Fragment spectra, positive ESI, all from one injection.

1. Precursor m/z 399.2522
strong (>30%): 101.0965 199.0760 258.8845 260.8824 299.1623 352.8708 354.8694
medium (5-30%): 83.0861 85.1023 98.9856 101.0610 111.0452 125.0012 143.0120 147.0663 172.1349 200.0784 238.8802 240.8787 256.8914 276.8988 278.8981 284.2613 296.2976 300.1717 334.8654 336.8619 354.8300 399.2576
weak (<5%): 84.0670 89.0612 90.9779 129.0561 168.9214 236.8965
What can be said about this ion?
Composition C18H40O7P+; not identified further. A better scan would help confirm this. Much of the strong signal is not assigned to this ion. RT = 7.8 min

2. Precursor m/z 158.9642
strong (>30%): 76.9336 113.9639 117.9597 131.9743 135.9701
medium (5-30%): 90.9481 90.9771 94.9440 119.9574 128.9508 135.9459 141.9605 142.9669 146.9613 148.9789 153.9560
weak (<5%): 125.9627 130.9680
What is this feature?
Reads as inorganic or metal-containing ion. RT = 7.8 min

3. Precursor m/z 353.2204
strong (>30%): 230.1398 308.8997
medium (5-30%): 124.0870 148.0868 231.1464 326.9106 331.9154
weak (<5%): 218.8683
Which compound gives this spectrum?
Reads as magnesium adduct ion (MgC13H35N3O4S+). RT = 7.8 min

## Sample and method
Species: Homo sapiens
Instrument: Q Exactive
Preparation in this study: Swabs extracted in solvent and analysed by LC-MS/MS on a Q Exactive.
Material: skin swab
Study: MS Group 3 through 3
